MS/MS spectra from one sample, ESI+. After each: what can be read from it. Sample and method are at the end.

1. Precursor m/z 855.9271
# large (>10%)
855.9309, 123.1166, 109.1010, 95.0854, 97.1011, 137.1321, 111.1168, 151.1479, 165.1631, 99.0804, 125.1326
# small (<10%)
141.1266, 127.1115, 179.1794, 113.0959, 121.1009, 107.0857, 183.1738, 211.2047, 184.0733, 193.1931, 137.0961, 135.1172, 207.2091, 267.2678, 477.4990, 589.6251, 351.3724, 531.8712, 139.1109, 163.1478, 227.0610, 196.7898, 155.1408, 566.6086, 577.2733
Small ions: 165.1631 C12H21+, 151.1479 C11H19+, 137.1321 C10H17+, 125.1326 C9H17+, 123.1166 C9H15+, 111.1168 C8H15+, 109.1010 C8H13+, 99.0804 C6H11O+, 97.1011 C7H13+, 95.0854 C7H11+. No confident formula. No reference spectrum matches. Elutes at 74.0 min.

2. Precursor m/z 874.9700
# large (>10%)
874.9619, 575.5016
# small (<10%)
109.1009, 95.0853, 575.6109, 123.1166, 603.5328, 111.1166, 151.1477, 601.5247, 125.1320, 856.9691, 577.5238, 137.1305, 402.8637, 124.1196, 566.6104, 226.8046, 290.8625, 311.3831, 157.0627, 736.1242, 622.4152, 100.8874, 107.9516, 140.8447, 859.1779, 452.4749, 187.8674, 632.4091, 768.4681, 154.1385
Small ions: 151.1477 C11H19+, 125.1320 C9H17+, 123.1166 C9H15+, 111.1166 C8H15+, 109.1009 C8H13+, 95.0853 C7H11+. No confident formula. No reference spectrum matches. Elutes at 73.9 min.

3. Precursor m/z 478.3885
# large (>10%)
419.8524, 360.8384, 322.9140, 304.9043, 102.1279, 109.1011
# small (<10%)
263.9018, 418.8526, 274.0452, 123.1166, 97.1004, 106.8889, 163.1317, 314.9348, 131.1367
Small ions: 123.1166 C9H15+, 109.1011 C8H13+, 102.1279 C6H16N+, 97.1004 C7H13+. No confident formula. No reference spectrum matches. Elutes at 74.1 min.

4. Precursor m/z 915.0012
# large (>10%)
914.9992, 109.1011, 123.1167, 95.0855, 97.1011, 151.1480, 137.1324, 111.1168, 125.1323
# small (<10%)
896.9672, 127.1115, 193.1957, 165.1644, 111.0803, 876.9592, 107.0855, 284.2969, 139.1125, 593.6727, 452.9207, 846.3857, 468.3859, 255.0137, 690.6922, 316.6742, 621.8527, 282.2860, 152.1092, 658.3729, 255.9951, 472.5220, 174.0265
Small ions: 165.1644 C12H21+, 151.1480 C11H19+, 139.1125 C9H15O+, 137.1324 C10H17+, 125.1323 C9H17+, 123.1167 C9H15+, 111.1168 C8H15+, 109.1011 C8H13+, 107.0855 C8H11+, 97.1011 C7H13+, 95.0855 C7H11+. No confident formula. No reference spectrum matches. Elutes at 74.2 min.

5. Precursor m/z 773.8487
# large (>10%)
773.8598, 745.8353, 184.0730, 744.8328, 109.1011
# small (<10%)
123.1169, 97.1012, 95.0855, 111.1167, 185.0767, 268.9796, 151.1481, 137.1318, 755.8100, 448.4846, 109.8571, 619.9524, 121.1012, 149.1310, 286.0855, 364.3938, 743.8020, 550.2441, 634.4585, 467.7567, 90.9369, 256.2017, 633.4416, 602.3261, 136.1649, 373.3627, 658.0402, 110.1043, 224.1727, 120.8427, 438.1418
Small ions: 151.1481 C11H19+, 137.1318 C10H17+, 123.1169 C9H15+, 121.1012 C9H13+, 111.1167 C8H15+, 109.1011 C8H13+, 97.1012 C7H13+, 95.0855 C7H11+. No confident formula. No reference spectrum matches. Elutes at 73.6 min.

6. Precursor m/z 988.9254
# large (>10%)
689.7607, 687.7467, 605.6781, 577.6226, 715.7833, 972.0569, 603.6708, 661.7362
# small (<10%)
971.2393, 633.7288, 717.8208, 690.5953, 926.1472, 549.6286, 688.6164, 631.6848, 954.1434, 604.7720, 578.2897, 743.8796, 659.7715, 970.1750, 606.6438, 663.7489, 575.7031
Best ion formula, uncertain: C63H122NO6+. Elutes at 73.5 min.

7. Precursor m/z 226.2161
# large (>10%)
226.2160 [C14H28NO+ precursor], 167.1539, 100.1119 [C6H14N+]
# small (<10%)
141.1271 [C9H17O+ loss of C5H11N], 123.1166 [C9H15+], 150.1273, 166.1586 [C11H20N+ loss of C3H8O], 111.0916, 143.1176, 155.1176, 209.1644, 169.1332, 105.0334
Best ion formula, uncertain: C14H28NO+. This spectrum alone may not be enough to confirm it. Elutes at 73.7 min.

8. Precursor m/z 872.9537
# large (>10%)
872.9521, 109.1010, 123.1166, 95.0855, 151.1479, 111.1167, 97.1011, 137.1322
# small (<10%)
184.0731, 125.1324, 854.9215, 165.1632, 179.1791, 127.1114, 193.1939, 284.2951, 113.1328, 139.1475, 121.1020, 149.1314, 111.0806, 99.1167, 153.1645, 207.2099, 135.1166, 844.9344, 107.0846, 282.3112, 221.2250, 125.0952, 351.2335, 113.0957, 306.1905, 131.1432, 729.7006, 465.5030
Small ions: 165.1632 C12H21+, 151.1479 C11H19+, 149.1314 C11H17+, 139.1475 C10H19+, 137.1322 C10H17+, 125.1324 C9H17+, 123.1166 C9H15+, 113.1328 C8H17+, 111.1167 C8H15+, 109.1010 C8H13+, 97.1011 C7H13+, 95.0855 C7H11+. No confident formula. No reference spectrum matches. Elutes at 73.6 min.

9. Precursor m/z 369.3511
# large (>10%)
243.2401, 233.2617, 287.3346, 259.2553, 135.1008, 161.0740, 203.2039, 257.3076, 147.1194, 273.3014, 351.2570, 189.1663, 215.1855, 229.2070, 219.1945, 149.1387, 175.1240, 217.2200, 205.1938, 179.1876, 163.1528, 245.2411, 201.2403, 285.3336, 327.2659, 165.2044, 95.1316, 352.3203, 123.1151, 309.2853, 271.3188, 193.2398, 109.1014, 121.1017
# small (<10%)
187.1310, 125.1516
The ion is C27H45+. A better scan would help confirm this. Much of the strong signal is not assigned to this ion. Elutes at 74.7 min.

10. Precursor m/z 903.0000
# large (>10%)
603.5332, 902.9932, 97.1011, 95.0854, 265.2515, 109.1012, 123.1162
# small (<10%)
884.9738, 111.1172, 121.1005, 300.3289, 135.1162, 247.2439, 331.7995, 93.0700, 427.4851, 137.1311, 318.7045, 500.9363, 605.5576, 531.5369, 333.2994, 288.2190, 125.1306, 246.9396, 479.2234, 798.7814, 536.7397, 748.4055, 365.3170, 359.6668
Small ions: 135.1162 C10H15+, 123.1162 C9H15+, 121.1005 C9H13+, 111.1172 C8H15+, 109.1012 C8H13+, 97.1011 C7H13+, 95.0854 C7H11+. No confident formula. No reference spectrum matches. Elutes at 74.1 min.

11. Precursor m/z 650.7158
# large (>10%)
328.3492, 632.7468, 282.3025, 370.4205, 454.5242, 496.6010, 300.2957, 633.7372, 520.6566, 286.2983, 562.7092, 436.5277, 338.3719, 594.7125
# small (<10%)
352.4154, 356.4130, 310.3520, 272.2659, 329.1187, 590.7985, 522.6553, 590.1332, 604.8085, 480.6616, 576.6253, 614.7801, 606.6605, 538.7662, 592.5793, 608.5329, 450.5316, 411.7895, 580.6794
The ion is C44H92NO+. A better scan would help confirm this. Elutes at 74.1 min.

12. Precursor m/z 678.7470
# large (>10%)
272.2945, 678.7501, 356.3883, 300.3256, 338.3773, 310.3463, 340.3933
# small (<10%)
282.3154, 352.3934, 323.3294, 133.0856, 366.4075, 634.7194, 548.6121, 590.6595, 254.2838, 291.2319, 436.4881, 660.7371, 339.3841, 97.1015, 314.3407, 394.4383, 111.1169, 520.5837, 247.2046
Ranked ion formulas (unconfirmed): C46H96NO+ (95% of fragment height). If C46H96NO+: assigned ions: 356.3883 C23H50NO+, 352.3934 C24H50N+, 340.3933 C23H50N+, 338.3773 C23H48N+, 310.3463 C21H44N+, 300.3256 C19H42NO+, 282.3154 C19H40N+, 272.2945 C17H38NO+. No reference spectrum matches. Elutes at 74.4 min.

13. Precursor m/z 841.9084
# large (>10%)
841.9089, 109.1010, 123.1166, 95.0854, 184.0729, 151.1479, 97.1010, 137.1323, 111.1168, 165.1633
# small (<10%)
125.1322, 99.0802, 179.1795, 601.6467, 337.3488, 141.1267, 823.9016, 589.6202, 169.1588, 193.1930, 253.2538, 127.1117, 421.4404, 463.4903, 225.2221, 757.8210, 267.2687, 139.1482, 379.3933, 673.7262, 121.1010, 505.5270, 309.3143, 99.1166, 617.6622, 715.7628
Small ions: 169.1588 C11H21O+, 165.1633 C12H21+, 151.1479 C11H19+, 139.1482 C10H19+, 137.1323 C10H17+, 127.1117 C8H15O+, 125.1322 C9H17+, 123.1166 C9H15+, 121.1010 C9H13+, 111.1168 C8H15+, 109.1010 C8H13+, 99.1166 C7H15+, 97.1010 C7H13+, 95.0854 C7H11+. No confident formula. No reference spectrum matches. Elutes at 73.9 min.

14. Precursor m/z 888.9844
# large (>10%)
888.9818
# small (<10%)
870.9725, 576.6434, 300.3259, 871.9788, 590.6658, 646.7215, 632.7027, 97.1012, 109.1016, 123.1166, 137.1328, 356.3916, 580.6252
Mass differences fit H2O to 870.9725. Small ions: 137.1328 C10H17+, 123.1166 C9H15+, 109.1016 C8H13+, 97.1012 C7H13+. No confident formula. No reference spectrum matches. Elutes at 74.6 min.

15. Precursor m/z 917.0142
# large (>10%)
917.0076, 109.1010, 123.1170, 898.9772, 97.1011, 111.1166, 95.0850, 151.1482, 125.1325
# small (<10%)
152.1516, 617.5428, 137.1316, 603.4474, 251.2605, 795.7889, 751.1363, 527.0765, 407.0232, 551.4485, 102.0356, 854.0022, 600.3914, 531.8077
Small ions: 151.1482 C11H19+, 137.1316 C10H17+, 125.1325 C9H17+, 123.1170 C9H15+, 111.1166 C8H15+, 109.1010 C8H13+, 97.1011 C7H13+, 95.0850 C7H11+. No confident formula. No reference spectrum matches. Elutes at 74.4 min.

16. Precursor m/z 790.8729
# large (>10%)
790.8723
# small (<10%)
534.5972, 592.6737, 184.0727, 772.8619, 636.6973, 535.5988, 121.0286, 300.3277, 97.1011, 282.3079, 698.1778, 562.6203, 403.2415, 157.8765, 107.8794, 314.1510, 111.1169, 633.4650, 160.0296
Mass differences fit H2O to 772.8619. Small ions: 111.1169 C8H15+, 97.1011 C7H13+. No confident formula. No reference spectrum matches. Elutes at 73.5 min.

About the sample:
Organism or sample type: Homo sapiens
MS platform: LTQ Orbitrap Velos
Preparation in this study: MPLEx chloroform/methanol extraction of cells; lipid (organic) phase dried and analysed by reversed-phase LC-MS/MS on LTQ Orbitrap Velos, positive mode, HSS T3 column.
Treatment: mock infection
Extract: MPLEx chloroform/methanol, lipid phase
Time: 48 h
Material: primary human airway epithelial cells
Method: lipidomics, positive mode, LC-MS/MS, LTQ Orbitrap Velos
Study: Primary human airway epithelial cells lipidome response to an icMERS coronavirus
